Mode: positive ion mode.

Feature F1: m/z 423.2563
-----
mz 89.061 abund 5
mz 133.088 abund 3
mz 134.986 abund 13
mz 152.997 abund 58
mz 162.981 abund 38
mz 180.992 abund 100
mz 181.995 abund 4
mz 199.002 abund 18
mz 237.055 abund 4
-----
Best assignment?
Ion formula probably C20H40O7P+. This scan alone may not settle the call. Retention time: 7.5 min.
Possible structures for C20H39O7P [M+H]+ (probability): dibutyl 2-dibutoxyphosphorylbutanedioate, CCCCOC(=O)CC(C(=O)OCCCC)P(=O)(OCCCC)OCCCC 0.33; none of these 0.67

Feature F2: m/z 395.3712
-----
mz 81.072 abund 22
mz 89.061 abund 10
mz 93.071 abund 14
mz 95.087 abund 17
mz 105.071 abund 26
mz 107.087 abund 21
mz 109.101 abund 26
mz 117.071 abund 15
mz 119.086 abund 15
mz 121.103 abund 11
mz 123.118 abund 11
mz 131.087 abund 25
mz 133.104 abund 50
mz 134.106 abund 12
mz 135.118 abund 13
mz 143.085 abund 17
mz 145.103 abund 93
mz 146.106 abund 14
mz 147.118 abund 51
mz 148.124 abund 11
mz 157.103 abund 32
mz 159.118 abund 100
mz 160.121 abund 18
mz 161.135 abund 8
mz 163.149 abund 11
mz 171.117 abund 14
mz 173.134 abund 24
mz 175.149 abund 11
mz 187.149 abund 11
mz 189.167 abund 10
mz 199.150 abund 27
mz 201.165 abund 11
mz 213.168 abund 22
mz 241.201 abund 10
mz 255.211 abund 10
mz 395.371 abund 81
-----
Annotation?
Fragment formulas: 159.118 C12H15+, 157.103 C12H13+, 147.118 C11H15+, 145.103 C11H13+. C29H47+; most likely C29H50O2 as [M+H-2H2O]+. No structure assigned. Likely class: Steroids and steroid derivatives. Retention time: 7.8 min.

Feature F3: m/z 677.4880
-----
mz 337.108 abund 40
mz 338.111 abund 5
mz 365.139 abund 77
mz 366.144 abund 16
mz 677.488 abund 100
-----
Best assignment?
Ion formula probably C34H70NaO11+. Another ion of the same compound would help confirm this. Retention time: 7.8 min.

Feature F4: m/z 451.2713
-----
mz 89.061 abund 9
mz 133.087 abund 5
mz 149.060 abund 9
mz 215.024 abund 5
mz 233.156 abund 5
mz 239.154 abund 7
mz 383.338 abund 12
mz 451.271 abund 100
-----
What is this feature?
Ion formula probably C23H40NaO7+. Another ion of the same compound would help confirm this. Retention time: 7.9 min.

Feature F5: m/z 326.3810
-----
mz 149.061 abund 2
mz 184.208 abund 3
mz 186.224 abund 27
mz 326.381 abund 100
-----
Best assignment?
Tentatively Didecyl-dimethylammonium, CCCCCCCCCC[N+](C)(C)CCCCCCCCCC or a related isomer (C22H48N, [M]+). Likely class: Organonitrogen compounds. This scan alone may not settle the call. Retention time: 7.9 min.
Possible structures for C22H48N [M]+ (probability): Didecyl-dimethylammonium, CCCCCCCCCC[N+](C)(C)CCCCCCCCCC 0.67; none of these 0.33

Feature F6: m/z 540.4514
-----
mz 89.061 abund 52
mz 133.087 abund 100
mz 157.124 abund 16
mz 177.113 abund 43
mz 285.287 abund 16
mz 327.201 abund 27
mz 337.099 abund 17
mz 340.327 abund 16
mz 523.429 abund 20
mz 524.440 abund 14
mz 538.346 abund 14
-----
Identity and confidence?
Losses from the precursor: NH3 to 523.429. Tentatively CCCCCCCCCCCCCCOCCOCCOCCOCCOCCOCCOCCO or a related isomer (C28H58O8, [M+NH4]+). This scan alone may not settle the call. Retention time: 7.9 min.
Possible structures for C28H58O8 [M+NH4]+ (probability): CCCCCCCCCCCCCCOCCOCCOCCOCCOCCOCCOCCO 0.55; none of these 0.45

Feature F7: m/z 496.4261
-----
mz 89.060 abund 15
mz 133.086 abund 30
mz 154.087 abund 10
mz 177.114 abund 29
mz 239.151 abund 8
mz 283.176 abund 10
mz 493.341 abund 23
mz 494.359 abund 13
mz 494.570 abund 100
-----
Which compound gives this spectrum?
Ion formula probably C26H58NO7+. This scan alone may not settle the call. Retention time: 7.9 min.

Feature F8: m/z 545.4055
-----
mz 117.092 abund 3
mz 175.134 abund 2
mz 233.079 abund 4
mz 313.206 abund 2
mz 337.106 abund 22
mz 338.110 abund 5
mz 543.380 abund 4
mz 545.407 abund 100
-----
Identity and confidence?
Ion formula probably C28H58NaO8+. Another ion of the same compound would help confirm this. Retention time: 7.9 min.

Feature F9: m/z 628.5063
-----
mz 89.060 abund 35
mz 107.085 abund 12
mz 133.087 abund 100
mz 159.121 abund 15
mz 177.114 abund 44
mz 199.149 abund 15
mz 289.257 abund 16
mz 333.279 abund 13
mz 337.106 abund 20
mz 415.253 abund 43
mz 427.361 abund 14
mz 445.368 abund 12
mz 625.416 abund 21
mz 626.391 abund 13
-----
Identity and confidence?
Ion formula probably C32H70NO10+. This scan alone may not settle the call. Retention time: 8.0 min.
Possible structures for C32H66O10 [M+NH4]+ (probability): CCCCCCCCCCCCCCOCCOCCOCCOCCOCCOCCOCCOCCOCCO 0.30; CCCCCCCCOCCOCCOCCOCCOCCOCCOCCOCCOCCOCCCCCC 0.04; CCCCCCCOCCOCCOCCOCCOCCOCCOCCOCCOCCOCCCCCCC 0.03; none of these 0.63

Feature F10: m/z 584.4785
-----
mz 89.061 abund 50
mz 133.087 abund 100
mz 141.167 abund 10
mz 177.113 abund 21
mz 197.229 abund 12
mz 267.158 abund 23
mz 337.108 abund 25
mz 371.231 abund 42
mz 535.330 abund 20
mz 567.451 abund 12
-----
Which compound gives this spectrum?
Losses from the precursor: NH3 to 567.451. Ion formula probably C30H66NO9+. This scan alone may not settle the call. Retention time: 8.0 min.
Possible structures for C30H62O9 [M+NH4]+ (probability): CCCCCCCCCCCCCCOCCOCCOCCOCCOCCOCCOCCOCCO 0.36; none of these 0.64

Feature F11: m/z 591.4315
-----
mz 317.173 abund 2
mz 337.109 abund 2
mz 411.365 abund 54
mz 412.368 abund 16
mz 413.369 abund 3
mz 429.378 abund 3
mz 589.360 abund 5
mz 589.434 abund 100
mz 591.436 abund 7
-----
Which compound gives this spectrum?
Losses from the precursor: C6H12O6 to 411.365. Ion formula probably C35H59O7+. This scan alone may not settle the call. Retention time: 8.0 min.

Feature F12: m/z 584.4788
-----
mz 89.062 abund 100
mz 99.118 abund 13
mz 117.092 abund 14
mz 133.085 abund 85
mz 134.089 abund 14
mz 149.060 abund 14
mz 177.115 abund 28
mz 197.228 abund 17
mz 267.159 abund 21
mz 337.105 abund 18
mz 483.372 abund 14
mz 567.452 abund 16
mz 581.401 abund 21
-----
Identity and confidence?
Losses from the precursor: NH3 to 567.452. Ion formula probably C30H66NO9+. This scan alone may not settle the call. Retention time: 8.1 min.

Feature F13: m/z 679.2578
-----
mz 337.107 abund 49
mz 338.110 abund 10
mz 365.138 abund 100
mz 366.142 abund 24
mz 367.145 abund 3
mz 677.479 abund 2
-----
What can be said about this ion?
Formula candidates: C33H43O15+ (score 0.24, explains 94%); C40H39O10+ (score 0.13, explains 94%). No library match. Retention time: 8.1 min.

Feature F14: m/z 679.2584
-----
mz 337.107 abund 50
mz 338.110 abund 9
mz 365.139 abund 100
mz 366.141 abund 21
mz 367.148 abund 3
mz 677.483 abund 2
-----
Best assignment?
Formula candidates: C33H43O15+ (score 0.33, explains 95%). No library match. Retention time: 8.1 min.

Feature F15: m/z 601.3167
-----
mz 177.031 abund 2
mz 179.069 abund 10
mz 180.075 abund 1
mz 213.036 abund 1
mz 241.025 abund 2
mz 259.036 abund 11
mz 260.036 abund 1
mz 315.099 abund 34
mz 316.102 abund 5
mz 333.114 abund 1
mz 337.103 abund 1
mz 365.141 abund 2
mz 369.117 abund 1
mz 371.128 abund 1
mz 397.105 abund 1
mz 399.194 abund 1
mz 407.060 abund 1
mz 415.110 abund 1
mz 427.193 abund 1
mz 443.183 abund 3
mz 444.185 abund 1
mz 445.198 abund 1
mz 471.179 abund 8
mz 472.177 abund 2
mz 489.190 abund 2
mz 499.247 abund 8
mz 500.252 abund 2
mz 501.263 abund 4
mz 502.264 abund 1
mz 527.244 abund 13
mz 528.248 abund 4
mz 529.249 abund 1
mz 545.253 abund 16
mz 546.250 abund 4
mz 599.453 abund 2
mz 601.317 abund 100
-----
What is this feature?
Losses from the precursor: C4H8 to 545.253. C28H51NaO10P+; most likely C28H51O10P as [M+Na]+. No structure assigned. This scan alone may not settle the call. Retention time: 8.2 min.

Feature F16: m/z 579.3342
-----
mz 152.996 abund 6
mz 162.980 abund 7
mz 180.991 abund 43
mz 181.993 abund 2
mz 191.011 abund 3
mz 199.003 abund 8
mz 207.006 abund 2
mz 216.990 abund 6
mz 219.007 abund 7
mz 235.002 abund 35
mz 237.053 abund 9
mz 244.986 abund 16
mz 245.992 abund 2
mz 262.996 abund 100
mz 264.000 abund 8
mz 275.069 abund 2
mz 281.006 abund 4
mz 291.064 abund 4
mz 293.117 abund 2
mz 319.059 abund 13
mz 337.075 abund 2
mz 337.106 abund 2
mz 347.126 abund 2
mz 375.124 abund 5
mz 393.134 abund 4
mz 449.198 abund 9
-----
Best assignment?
C28H52O10P+; most likely C28H51O10P as [M+H]+. No structure assigned. This scan alone may not settle the call. Retention time: 8.2 min.
Possible structures for C28H51O10P [M+H]+ (probability): CCCCOC(=O)CC(C(=O)OCCCC)P(=O)(OCCCC)C(CC(=O)OCCCC)C(=O)OCCCC (in silico) 0.13; none of these 0.87

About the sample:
Species: Homo sapiens
Acquired on: maXis
Preparation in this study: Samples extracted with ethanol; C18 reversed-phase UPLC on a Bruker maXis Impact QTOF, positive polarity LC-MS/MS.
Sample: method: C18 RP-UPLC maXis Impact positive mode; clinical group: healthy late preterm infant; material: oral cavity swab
